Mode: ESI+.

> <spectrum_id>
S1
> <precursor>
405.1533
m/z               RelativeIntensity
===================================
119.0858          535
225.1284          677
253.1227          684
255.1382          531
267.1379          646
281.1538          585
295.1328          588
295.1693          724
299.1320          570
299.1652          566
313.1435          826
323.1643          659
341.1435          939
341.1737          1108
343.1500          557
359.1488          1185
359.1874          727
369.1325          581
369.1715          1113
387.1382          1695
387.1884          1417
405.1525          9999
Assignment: Composition C19H26NaO8+; not identified further. This ion alone may not settle the call. Eluted at 340 s.

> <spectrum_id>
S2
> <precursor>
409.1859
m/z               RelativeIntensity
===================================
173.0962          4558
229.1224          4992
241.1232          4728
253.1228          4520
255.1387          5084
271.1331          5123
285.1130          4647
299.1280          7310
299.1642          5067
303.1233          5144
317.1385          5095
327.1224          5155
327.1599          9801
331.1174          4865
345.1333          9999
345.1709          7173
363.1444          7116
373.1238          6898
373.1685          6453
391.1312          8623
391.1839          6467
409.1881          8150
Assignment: Ion C21H29O8+, likely [M+H]+ of C21H28O8; structure open. (p = 0.90). Eluted at 312 s.
Assigned peaks: 173.0962 C12H13O+; 229.1224 C15H17O2+ (C6H12O6 lost); 241.1232 C16H17O2+ (C5H12O6 lost); 255.1387 C17H19O2+ (C4H10O6 lost); 271.1331 C17H19O3+ (C4H10O5 lost); 299.1280 C18H19O4+ (C3H10O4 lost); 299.1642 C19H23O3+ (C2H6O5 lost); 303.1233 C17H19O5+ (C4H10O3 lost); 317.1385 C18H21O5+ (C3H8O3 lost); 327.1224 C19H19O5+ (C2H10O3 lost); 327.1599 C20H23O4+ (CH6O4 lost); 331.1174 C18H19O6+ (C3H10O2 lost); 345.1333 C19H21O6+ (C2H8O2 lost); 345.1709 C20H25O5+ (CH2O2 + H2O lost); 363.1444 C19H23O7+ (C2H6O lost); 409.1881 precursor

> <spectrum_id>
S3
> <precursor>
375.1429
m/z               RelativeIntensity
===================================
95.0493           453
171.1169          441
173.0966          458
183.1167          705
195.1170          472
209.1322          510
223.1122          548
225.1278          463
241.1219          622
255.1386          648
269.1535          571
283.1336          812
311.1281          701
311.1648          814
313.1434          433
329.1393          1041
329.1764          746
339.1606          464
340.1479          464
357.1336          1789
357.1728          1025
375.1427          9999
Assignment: Ion C20H23O7+, likely [M+H]+ of C20H22O7; structure open. A better scan would help confirm this. (p = 0.83). Eluted at 313 s.
Assigned peaks: 95.0493 C6H7O+; 171.1169 C13H15+; 173.0966 C12H13O+; 183.1167 C14H15+ (C6H8O7 lost); 195.1170 C15H15+ (C5H8O7 lost); 209.1322 C16H17+ (C4H6O7 lost); 223.1122 C16H15O+ (C4H8O6 lost); 225.1278 C16H17O+ (C4H6O6 lost); 241.1219 C16H17O2+ (C4H6O5 lost); 255.1386 C17H19O2+ (C3H4O5 lost); 269.1535 C18H21O2+ (C2H2O5 lost); 283.1336 C18H19O3+ (C2H4O4 lost); 311.1281 C19H19O4+ (CH2O2 + H2O lost); 313.1434 C19H21O4+ (CH2O3 lost); 329.1393 C19H21O5+ (CH2O2 lost); 357.1336 C20H21O6+ (H2O lost); 375.1427 precursor

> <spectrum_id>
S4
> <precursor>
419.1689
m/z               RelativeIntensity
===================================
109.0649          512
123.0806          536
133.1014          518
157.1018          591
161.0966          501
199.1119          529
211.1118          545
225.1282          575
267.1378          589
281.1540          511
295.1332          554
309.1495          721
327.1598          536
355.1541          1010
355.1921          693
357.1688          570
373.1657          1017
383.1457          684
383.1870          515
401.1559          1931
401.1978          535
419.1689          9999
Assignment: Best ion formula, uncertain: C22H27O8+. (p = 0.73). Eluted at 342 s.
Assigned peaks: 109.0649 C7H9O+; 123.0806 C8H11O+; 133.1014 C10H13+; 157.1018 C12H13+; 161.0966 C11H13O+; 199.1119 C14H15O+; 211.1118 C15H15O+; 225.1282 C16H17O+ (C6H10O7 lost); 267.1378 C18H19O2+ (C4H8O6 lost); 281.1540 C19H21O2+ (C3H6O6 lost); 295.1332 C19H19O3+ (C3H8O5 lost); 309.1495 C20H21O3+ (C2H6O5 lost); 327.1598 C20H23O4+ (C2H4O4 lost); 355.1541 C21H23O5+ (CH2O2 + H2O lost); 373.1657 C21H25O6+ (CH2O2 lost); 419.1689 precursor

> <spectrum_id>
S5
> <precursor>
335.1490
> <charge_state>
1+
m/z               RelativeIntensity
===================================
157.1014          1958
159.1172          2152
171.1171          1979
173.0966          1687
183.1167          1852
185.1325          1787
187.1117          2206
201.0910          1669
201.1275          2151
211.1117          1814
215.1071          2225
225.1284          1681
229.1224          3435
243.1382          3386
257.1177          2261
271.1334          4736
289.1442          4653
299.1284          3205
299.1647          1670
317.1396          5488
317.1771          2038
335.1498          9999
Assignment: Ion C18H23O6+, likely [M+H]+ of C18H22O6; structure open. (p = 0.75). Eluted at 316 s.
Assigned peaks: 157.1014 C12H13+ (C6H10O6 lost); 159.1172 C12H15+ (C6H8O6 lost); 171.1171 C13H15+ (C5H8O6 lost); 173.0966 C12H13O+ (C6H10O5 lost); 183.1167 C14H15+ (C4H8O6 lost); 185.1325 C14H17+ (C4H6O6 lost); 187.1117 C13H15O+ (C5H8O5 lost); 201.0910 C13H13O2+ (C5H10O4 lost); 201.1275 C14H17O+ (C4H6O5 lost); 211.1117 C15H15O+ (C3H8O5 lost); 215.1071 C14H15O2+ (C4H8O4 lost); 225.1284 C16H17O+ (C2H6O5 lost); 229.1224 C15H17O2+ (C3H6O4 lost); 243.1382 C16H19O2+ (C2H4O4 lost); 257.1177 C16H17O3+ (C2H6O3 lost); 271.1334 C17H19O3+ (CH2O2 + H2O lost); 289.1442 C17H21O4+ (CH2O2 lost); 299.1284 C18H19O4+ (2 H2O lost); 335.1498 precursor

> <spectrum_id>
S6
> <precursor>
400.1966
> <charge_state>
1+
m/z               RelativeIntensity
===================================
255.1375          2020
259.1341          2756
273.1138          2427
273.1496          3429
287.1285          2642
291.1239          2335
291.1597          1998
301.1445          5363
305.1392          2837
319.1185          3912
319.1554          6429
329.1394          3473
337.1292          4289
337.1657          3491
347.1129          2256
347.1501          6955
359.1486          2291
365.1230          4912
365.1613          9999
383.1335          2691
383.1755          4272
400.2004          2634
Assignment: Ion C19H30NO8+, likely [M+NH4]+ of C19H26O8; structure open. (p = 0.98). Eluted at 316 s.
Assigned peaks: 255.1375 C17H19O2+ (C2H11NO6 lost); 273.1496 C17H21O3+ (C2H9NO5 lost); 287.1285 C17H19O4+ (C2H11NO4 lost); 291.1239 C16H19O5+ (C3H11NO3 lost); 291.1597 C17H23O4+ (C2H7NO4 lost); 301.1445 C18H21O4+ (CH9NO4 lost); 305.1392 C17H21O5+ (C2H9NO3 lost); 319.1185 C17H19O6+ (C2H11NO2 lost); 329.1394 C19H21O5+ (H9NO3 lost); 337.1292 C17H21O7+ (C2H9NO lost); 337.1657 C18H25O6+ (CH5NO2 lost); 347.1501 C19H23O6+ (2 H2O + NH3 lost); 400.2004 precursor

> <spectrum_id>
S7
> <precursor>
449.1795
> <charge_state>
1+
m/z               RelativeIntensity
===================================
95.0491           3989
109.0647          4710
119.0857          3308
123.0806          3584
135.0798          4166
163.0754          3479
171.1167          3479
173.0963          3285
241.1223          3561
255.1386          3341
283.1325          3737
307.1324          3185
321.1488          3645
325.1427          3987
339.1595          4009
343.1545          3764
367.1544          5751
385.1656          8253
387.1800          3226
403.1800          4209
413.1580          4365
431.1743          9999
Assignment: Best ion formula, uncertain: C23H29O9+. A better scan would help confirm this. (p = 0.79). Eluted at 312 s.
Assigned peaks: 95.0491 C6H7O+; 109.0647 C7H9O+; 119.0857 C9H11+; 123.0806 C8H11O+; 135.0798 C9H11O+; 163.0754 C10H11O2+; 171.1167 C13H15+; 173.0963 C12H13O+; 241.1223 C16H17O2+; 255.1386 C17H19O2+ (C6H10O7 lost); 283.1325 C18H19O3+ (C5H10O6 lost); 307.1324 C20H19O3+ (C3H10O6 lost); 321.1488 C21H21O3+ (C2H8O6 lost); 325.1427 C20H21O4+ (C3H8O5 lost); 339.1595 C21H23O4+ (C2H6O5 lost); 343.1545 C20H23O5+ (C3H6O4 lost); 367.1544 C22H23O5+ (CH6O4 lost); 385.1656 C22H25O6+ (CH2O2 + H2O lost); 387.1800 C22H27O6+ (CH2O3 lost)

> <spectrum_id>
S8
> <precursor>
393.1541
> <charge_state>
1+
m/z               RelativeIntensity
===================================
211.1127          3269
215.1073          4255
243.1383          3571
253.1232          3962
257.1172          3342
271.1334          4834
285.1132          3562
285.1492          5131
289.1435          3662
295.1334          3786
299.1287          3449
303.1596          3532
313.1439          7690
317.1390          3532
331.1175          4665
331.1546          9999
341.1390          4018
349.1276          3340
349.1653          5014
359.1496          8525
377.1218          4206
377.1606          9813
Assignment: Best ion formula, uncertain: C20H25O8+. (p = 0.86). Eluted at 313 s.
Assigned peaks: 211.1127 C15H15O+ (C5H10O7 lost); 215.1073 C14H15O2+ (C6H10O6 lost); 243.1383 C16H19O2+ (C4H6O6 lost); 253.1232 C17H17O2+ (C3H8O6 lost); 257.1172 C16H17O3+ (C4H8O5 lost); 271.1334 C17H19O3+ (C3H6O5 lost); 285.1132 C17H17O4+ (C3H8O4 lost); 285.1492 C18H21O3+ (C2H4O5 lost); 289.1435 C17H21O4+ (C3H4O4 lost); 295.1334 C19H19O3+ (CH6O5 lost); 299.1287 C18H19O4+ (C2H6O4 lost); 303.1596 C18H23O4+ (C2H2O4 lost); 313.1439 C19H21O4+ (CH4O4 lost); 317.1390 C18H21O5+ (C2H4O3 lost); 331.1175 C18H19O6+ (C2H6O2 lost); 331.1546 C19H23O5+ (CH2O3 lost); 349.1276 C18H21O7+ (C2H4O lost); 349.1653 C19H25O6+ (CO2 lost)

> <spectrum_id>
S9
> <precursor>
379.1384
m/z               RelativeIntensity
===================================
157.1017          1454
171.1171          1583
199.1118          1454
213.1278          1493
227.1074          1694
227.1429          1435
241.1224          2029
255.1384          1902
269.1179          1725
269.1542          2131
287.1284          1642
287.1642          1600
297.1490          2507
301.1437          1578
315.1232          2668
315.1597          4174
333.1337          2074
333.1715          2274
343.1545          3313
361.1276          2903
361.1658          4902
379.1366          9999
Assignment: Mass differences fit H2O to 361.1276, CH2O2 to 333.1337, CH2O2 + H2O to 315.1232. Fragments with one fitting formula: 171.1171 C13H15+, 157.1017 C12H13+. No formula scored well. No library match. Eluted at 328 s.

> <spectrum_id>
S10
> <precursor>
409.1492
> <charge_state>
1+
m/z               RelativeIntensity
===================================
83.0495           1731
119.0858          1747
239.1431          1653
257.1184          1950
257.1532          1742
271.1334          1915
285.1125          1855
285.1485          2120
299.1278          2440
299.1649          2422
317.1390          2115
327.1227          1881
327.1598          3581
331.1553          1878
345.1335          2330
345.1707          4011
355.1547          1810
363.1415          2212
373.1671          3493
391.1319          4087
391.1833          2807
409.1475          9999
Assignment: Composition C20H25O9+; not identified further. (p = 0.99). Eluted at 330 s.
Assigned peaks: 83.0495 C5H7O+; 119.0858 C9H11+; 239.1431 C17H19O+ (C3H6O8 lost); 257.1532 C17H21O2+ (C3H4O7 lost); 271.1334 C17H19O3+ (C3H6O6 lost); 285.1125 C17H17O4+ (C3H8O5 lost); 285.1485 C18H21O3+ (C2H4O6 lost); 299.1278 C18H19O4+ (C2H6O5 lost); 317.1390 C18H21O5+ (C2H4O4 lost); 327.1227 C19H19O5+ (CH6O4 lost); 331.1553 C19H23O5+ (CH2O4 lost); 345.1335 C19H21O6+ (CH2O2 + H2O lost); 409.1475 precursor

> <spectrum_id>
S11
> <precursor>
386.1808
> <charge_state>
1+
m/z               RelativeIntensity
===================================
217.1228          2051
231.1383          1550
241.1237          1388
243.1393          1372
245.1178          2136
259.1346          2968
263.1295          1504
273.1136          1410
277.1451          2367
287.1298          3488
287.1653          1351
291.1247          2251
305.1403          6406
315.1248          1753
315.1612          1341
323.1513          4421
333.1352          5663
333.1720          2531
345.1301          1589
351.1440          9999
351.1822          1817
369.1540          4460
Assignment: Composition C18H28NO8+; not identified further. A better scan would help confirm this. Eluted at 316 s.

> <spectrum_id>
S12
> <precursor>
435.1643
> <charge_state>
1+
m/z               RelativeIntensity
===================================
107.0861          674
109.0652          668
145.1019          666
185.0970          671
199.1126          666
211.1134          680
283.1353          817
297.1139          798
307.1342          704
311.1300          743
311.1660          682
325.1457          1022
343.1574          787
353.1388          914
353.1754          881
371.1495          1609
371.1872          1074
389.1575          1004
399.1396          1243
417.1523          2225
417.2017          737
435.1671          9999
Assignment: Best ion formula, uncertain: C22H27O9+. Eluted at 313 s.

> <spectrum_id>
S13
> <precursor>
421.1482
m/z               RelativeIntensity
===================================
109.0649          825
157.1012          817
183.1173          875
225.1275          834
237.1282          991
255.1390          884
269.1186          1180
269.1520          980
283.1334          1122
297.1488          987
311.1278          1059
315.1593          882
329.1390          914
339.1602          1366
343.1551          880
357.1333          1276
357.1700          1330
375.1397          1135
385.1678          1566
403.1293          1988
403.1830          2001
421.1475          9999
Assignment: Composition C21H25O9+; not identified further. (p = 0.92). Eluted at 316 s.
Assigned peaks: 109.0649 C7H9O+; 157.1012 C12H13+; 183.1173 C14H15+; 225.1275 C16H17O+ (C5H8O8 lost); 237.1282 C17H17O+ (C4H8O8 lost); 255.1390 C17H19O2+ (C4H6O7 lost); 283.1334 C18H19O3+ (C3H6O6 lost); 297.1488 C19H21O3+ (C2H4O6 lost); 311.1278 C19H19O4+ (C2H6O5 lost); 315.1593 C19H23O4+ (C2H2O5 lost); 329.1390 C19H21O5+ (C2H4O4 lost); 343.1551 C20H23O5+ (CH2O4 lost); 357.1333 C20H21O6+ (CH2O2 + H2O lost); 421.1475 precursor

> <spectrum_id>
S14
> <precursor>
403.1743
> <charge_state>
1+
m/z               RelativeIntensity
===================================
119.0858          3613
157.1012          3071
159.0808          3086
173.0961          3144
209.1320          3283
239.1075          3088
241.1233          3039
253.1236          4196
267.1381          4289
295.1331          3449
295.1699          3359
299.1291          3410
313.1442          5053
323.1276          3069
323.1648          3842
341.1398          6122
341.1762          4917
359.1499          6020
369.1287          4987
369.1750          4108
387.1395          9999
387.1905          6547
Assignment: Best ion formula, uncertain: C22H27O7+. A better scan would help confirm this. (p = 0.79). Eluted at 315 s.
Assigned peaks: 119.0858 C9H11+; 157.1012 C12H13+; 159.0808 C11H11O+; 173.0961 C12H13O+; 209.1320 C16H17+ (C6H10O7 lost); 239.1075 C16H15O2+ (C6H12O5 lost); 241.1233 C16H17O2+ (C6H10O5 lost); 267.1381 C18H19O2+ (C4H8O5 lost); 295.1331 C19H19O3+ (C3H8O4 lost); 295.1699 C20H23O2+ (C2H4O5 lost); 313.1442 C19H21O4+ (C3H6O3 lost); 323.1276 C20H19O4+ (C2H8O3 lost); 323.1648 C21H23O3+ (CH4O4 lost); 359.1499 C20H23O6+ (C2H4O lost)

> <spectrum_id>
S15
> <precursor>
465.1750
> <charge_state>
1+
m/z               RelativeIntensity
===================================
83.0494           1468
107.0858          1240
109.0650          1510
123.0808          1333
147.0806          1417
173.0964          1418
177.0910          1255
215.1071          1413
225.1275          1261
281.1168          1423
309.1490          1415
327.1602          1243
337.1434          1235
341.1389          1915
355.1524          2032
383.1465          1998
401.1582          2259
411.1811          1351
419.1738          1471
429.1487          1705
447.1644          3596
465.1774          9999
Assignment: Best ion formula, uncertain: C23H29O10+. (p = 0.62). Eluted at 305 s.
Assigned peaks: 83.0494 C5H7O+; 107.0858 C8H11+; 109.0650 C7H9O+; 123.0808 C8H11O+; 147.0806 C10H11O+; 173.0964 C12H13O+; 177.0910 C11H13O2+; 215.1071 C14H15O2+; 225.1275 C16H17O+; 281.1168 C18H17O3+ (C5H12O7 lost); 309.1490 C20H21O3+ (C3H8O7 lost); 327.1602 C20H23O4+ (C3H6O6 lost); 337.1434 C21H21O4+ (C2H8O6 lost); 341.1389 C20H21O5+ (C3H8O5 lost); 447.1644 C23H27O9+ (H2O lost); 465.1774 precursor

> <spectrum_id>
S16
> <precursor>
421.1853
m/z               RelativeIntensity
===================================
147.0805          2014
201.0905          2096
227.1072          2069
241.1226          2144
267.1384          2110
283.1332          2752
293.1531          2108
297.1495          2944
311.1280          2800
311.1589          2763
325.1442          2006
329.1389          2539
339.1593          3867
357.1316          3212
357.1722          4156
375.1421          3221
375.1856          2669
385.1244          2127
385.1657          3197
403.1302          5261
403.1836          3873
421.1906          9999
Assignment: Best ion formula, uncertain: C22H29O8+. (p = 0.81). Eluted at 322 s.
Assigned peaks: 147.0805 C10H11O+; 201.0905 C13H13O2+; 227.1072 C15H15O2+ (C7H14O6 lost); 241.1226 C16H17O2+ (C6H12O6 lost); 267.1384 C18H19O2+ (C4H10O6 lost); 283.1332 C18H19O3+ (C4H10O5 lost); 293.1531 C20H21O2+ (C2H8O6 lost); 297.1495 C19H21O3+ (C3H8O5 lost); 311.1280 C19H19O4+ (C3H10O4 lost); 325.1442 C20H21O4+ (C2H8O4 lost); 329.1389 C19H21O5+ (C3H8O3 lost); 339.1593 C21H23O4+ (CH6O4 lost); 385.1657 C22H25O6+ (2 H2O lost); 421.1906 precursor

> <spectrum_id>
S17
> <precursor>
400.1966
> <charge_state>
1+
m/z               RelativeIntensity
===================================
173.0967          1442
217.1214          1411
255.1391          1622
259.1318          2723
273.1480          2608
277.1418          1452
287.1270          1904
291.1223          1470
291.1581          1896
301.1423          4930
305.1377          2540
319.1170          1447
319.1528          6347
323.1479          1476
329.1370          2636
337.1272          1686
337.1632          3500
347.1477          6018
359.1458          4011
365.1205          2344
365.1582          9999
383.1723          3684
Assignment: Ion C19H30NO8+, likely [M+NH4]+ of C19H26O8; structure open. Eluted at 341 s.

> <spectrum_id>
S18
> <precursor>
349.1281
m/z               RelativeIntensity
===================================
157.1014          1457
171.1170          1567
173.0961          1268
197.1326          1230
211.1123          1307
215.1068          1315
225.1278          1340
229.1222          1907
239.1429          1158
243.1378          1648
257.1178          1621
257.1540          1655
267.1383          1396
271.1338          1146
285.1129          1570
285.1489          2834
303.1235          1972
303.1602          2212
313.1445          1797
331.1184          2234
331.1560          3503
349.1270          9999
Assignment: Ion C18H21O7+, likely [M+H]+ of C18H20O7; structure open. (p = 0.80). Eluted at 304 s.
Assigned peaks: 157.1014 C12H13+ (C6H8O7 lost); 171.1170 C13H15+ (C5H6O7 lost); 173.0961 C12H13O+ (C6H8O6 lost); 197.1326 C15H17+ (C3H4O7 lost); 211.1123 C15H15O+ (C3H6O6 lost); 215.1068 C14H15O2+ (C4H6O5 lost); 225.1278 C16H17O+ (C2H4O6 lost); 229.1222 C15H17O2+ (C3H4O5 lost); 243.1378 C16H19O2+ (C2H2O5 lost); 257.1178 C16H17O3+ (C2H4O4 lost); 271.1338 C17H19O3+ (CH2O4 lost); 285.1129 C17H17O4+ (CH2O2 + H2O lost); 303.1235 C17H19O5+ (CH2O2 lost); 331.1184 C18H19O6+ (H2O lost); 349.1270 precursor

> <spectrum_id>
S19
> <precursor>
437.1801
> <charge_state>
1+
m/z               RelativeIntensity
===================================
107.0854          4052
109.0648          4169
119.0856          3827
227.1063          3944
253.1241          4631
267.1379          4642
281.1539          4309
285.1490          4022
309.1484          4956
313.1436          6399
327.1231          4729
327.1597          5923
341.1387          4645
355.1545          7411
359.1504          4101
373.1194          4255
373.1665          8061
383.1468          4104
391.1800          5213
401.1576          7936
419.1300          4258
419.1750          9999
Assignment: Ion C22H29O9+, likely [M+H]+ of C22H28O9; structure open. (p = 0.86). Eluted at 312 s.
Assigned peaks: 107.0854 C8H11+; 109.0648 C7H9O+; 119.0856 C9H11+; 227.1063 C15H15O2+; 267.1379 C18H19O2+ (C4H10O7 lost); 281.1539 C19H21O2+ (C3H8O7 lost); 285.1490 C18H21O3+ (C4H8O6 lost); 309.1484 C20H21O3+ (C2H8O6 lost); 313.1436 C19H21O4+ (C3H8O5 lost); 327.1231 C19H19O5+ (C3H10O4 lost); 327.1597 C20H23O4+ (C2H6O5 lost); 341.1387 C20H21O5+ (C2H8O4 lost); 355.1545 C21H23O5+ (CH6O4 lost)

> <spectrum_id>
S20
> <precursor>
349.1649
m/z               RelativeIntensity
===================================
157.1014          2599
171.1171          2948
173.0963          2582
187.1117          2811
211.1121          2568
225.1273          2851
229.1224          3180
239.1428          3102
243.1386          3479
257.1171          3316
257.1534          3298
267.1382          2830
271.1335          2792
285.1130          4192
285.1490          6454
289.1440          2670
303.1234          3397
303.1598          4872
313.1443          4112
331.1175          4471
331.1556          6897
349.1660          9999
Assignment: Ion C19H25O6+, likely [M+H]+ of C19H24O6; structure open. (p = 0.91). Eluted at 317 s.
Assigned peaks: 157.1014 C12H13+ (C7H12O6 lost); 171.1171 C13H15+ (C6H10O6 lost); 173.0963 C12H13O+ (C7H12O5 lost); 187.1117 C13H15O+ (C6H10O5 lost); 211.1121 C15H15O+ (C4H10O5 lost); 225.1273 C16H17O+ (C3H8O5 lost); 229.1224 C15H17O2+ (C4H8O4 lost); 239.1428 C17H19O+ (C2H6O5 lost); 243.1386 C16H19O2+ (C3H6O4 lost); 257.1171 C16H17O3+ (C3H8O3 lost); 257.1534 C17H21O2+ (C2H4O4 lost); 267.1382 C18H19O2+ (CH6O4 lost); 271.1335 C17H19O3+ (C2H6O3 lost); 285.1130 C17H17O4+ (C2H8O2 lost); 285.1490 C18H21O3+ (CH2O2 + H2O lost); 289.1440 C17H21O4+ (C2H4O2 lost); 303.1234 C17H19O5+ (C2H6O lost); 303.1598 C18H23O4+ (CH2O2 lost); 313.1443 C19H21O4+ (2 H2O lost); 349.1660 precursor

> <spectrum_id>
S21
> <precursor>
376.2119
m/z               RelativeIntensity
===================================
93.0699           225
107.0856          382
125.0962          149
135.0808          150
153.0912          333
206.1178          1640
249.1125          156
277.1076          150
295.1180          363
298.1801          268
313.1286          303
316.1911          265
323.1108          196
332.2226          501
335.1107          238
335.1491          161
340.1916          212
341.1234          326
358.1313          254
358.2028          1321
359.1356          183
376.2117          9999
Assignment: Ion C21H30NO5+, likely [M+H]+ of C21H29NO5; structure open. (p = 0.74). Eluted at 302 s.
Assigned peaks: 93.0699 C7H9+; 107.0856 C8H11+; 125.0962 C8H13O+; 135.0808 C9H11O+; 153.0912 C9H13O2+; 206.1178 C12H16NO2+ (C9H14O3 lost); 249.1125 C14H17O4+ (C7H13NO lost); 277.1076 C15H17O5+ (C6H13N lost); 298.1801 C19H24NO2+ (C2H6O3 lost); 316.1911 C19H26NO3+ (C2H4O2 lost); 332.2226 C20H30NO3+ (CO2 lost); 340.1916 C21H26NO3+ (2 H2O lost); 376.2117 precursor

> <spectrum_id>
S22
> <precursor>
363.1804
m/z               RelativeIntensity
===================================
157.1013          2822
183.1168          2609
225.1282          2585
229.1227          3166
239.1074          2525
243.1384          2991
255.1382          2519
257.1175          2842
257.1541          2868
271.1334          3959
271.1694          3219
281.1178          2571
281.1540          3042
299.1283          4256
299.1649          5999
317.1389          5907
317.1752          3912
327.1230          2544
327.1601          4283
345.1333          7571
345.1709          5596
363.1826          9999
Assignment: Ion C20H27O6+, likely [M+H]+ of C20H26O6; structure open. (p = 0.90). Eluted at 335 s.
Assigned peaks: 157.1013 C12H13+; 183.1168 C14H15+ (C6H12O6 lost); 225.1282 C16H17O+ (C4H10O5 lost); 229.1227 C15H17O2+ (C5H10O4 lost); 243.1384 C16H19O2+ (C4H8O4 lost); 255.1382 C17H19O2+ (C3H8O4 lost); 257.1175 C16H17O3+ (C4H10O3 lost); 257.1541 C17H21O2+ (C3H6O4 lost); 271.1334 C17H19O3+ (C3H8O3 lost); 271.1694 C18H23O2+ (C2H4O4 lost); 281.1178 C18H17O3+ (C2H10O3 lost); 281.1540 C19H21O2+ (CH6O4 lost); 299.1283 C18H19O4+ (C2H8O2 lost); 299.1649 C19H23O3+ (CH2O2 + H2O lost); 317.1389 C18H21O5+ (C2H6O lost); 317.1752 C19H25O4+ (CH2O2 lost); 327.1601 C20H23O4+ (2 H2O lost); 345.1709 C20H25O5+ (H2O lost); 363.1826 precursor

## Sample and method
Source given for the study: environmental samples
MS platform: Q Exactive
Preparation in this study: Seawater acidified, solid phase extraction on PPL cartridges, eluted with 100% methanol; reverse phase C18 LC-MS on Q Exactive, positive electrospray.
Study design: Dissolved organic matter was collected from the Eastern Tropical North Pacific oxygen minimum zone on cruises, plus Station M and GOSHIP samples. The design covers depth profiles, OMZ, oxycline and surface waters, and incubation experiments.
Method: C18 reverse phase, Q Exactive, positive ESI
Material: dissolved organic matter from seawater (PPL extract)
Extract: solid phase extraction (PPL), methanol
Data set: Lab ETNP 2017 and 2018
Repository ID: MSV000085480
